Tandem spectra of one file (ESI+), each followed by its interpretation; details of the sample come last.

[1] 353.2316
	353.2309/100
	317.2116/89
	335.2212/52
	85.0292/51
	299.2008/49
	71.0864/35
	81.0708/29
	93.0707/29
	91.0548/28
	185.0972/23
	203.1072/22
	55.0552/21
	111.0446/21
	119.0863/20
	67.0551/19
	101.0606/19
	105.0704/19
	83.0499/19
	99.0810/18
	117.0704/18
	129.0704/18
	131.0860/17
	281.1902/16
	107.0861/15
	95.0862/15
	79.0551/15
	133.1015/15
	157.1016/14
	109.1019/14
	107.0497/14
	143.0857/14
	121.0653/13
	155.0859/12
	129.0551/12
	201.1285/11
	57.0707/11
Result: Losses from the precursor: 2 H2O to 317.2116, 3 H2O to 299.2008. Fragments with one fitting formula: 157.1016 C12H13+, 155.0859 C12H11+, 143.0857 C11H11+, 133.1015 C10H13+, 131.0860 C10H11+, 129.0704 C10H9+, 121.0653 C8H9O+, 119.0863 C9H11+, 117.0704 C9H9+, 111.0446 C6H7O2+, 109.1019 C8H13+, 107.0861 C8H11+, 107.0497 C7H7O+, 105.0704 C8H9+, 101.0606 C5H9O2+, 99.0810 C6H11O+, 95.0862 C7H11+, 93.0707 C7H9+, 91.0548 C7H7+, 85.0292 C4H5O2+, 83.0499 C5H7O+, 81.0708 C6H9+, 79.0551 C6H7+, 71.0864 C5H11+, 67.0551 C5H7+, 57.0707 C4H9+, 55.0552 C4H7+. Often a marker: 91.0548 (benzyl or tropylium); isomers are possible. No formula scored well. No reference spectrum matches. Retention 2.7 min.

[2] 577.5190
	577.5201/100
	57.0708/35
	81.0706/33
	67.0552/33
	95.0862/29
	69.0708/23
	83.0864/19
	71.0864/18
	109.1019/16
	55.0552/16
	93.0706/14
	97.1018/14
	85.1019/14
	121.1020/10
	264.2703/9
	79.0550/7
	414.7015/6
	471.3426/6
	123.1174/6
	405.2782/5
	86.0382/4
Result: Tentative composition C37H69O4+. Retention 5.3 min.
Peak assignments: m/z 577.5201 C37H69O4+ (precursor) | m/z 123.1174 C9H15+ | m/z 121.1020 C9H13+ | m/z 109.1019 C8H13+ | m/z 97.1018 C7H13+ | m/z 95.0862 C7H11+ | m/z 93.0706 C7H9+ | m/z 85.1019 C6H13+ | m/z 83.0864 C6H11+ | m/z 81.0706 C6H9+ | m/z 79.0550 C6H7+ | m/z 71.0864 C5H11+ | m/z 69.0708 C5H9+ | m/z 67.0552 C5H7+ | m/z 57.0708 C4H9+ | m/z 55.0552 C4H7+

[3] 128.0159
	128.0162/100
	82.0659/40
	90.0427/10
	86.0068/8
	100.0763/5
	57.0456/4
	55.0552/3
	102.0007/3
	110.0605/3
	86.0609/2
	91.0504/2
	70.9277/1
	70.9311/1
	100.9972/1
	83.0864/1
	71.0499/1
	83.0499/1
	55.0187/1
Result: Losses from the precursor: C2H2O to 86.0068. No formula scored well. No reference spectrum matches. Retention 2.3 min.

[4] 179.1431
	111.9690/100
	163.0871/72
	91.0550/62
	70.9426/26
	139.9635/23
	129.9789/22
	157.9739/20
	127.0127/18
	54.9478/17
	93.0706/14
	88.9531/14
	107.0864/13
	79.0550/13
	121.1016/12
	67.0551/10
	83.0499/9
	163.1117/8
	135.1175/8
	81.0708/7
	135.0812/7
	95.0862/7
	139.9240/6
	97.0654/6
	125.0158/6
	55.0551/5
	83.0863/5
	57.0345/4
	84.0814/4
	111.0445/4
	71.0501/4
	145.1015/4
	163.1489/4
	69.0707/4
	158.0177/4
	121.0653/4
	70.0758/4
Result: Tentative composition C12H19O+. Much of the strong signal is not assigned to this ion. Retention 0.6 min.

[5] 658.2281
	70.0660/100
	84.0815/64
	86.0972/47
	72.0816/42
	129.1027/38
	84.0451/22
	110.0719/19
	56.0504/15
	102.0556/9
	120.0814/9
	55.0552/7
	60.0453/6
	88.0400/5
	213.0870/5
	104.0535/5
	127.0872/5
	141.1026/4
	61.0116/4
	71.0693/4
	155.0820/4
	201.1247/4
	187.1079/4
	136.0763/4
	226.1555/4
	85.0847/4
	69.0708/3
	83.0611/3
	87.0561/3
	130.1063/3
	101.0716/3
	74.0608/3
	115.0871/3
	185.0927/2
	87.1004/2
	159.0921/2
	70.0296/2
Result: Fragments with one fitting formula: 120.0814 C8H10N+, 110.0719 C5H8N3+, 102.0556 C4H8NO2+, 86.0972 C5H12N+, 84.0815 C5H10N+, 84.0451 C4H6NO+, 72.0816 C4H10N+, 70.0660 C4H8N+, 60.0453 C2H6NO+, 56.0504 C3H6N+, 55.0552 C4H7+. Often a marker: 110.0719 (histidine immonium), 86.0972 (leucine or isoleucine immonium), 84.0815 (lysine or pipecolate immonium); isomers are possible. No formula scored well. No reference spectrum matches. Retention 2.3 min.

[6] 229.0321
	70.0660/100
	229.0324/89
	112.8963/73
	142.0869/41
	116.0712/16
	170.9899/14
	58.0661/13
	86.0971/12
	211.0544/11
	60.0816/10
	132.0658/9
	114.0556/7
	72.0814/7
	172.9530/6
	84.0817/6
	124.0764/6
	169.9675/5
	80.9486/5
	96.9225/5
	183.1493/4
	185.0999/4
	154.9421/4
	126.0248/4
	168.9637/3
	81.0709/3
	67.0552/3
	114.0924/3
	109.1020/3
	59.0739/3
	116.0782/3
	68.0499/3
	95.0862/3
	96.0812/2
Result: No formula scored well. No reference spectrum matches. Retention 0.3 min.

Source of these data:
Source: Mus musculus
MS platform: Q Exactive Plus
Sample metadata: material: lung tissue; method: C8 reverse phase, positive polarity, ddMS2, Q Exactive Plus; treatment: influenza A virus infection; extract: methanol-water then dichloromethane-methanol; latitude and longitude as deposited: 35.19 N, 97.44 W; health: influenza
Study: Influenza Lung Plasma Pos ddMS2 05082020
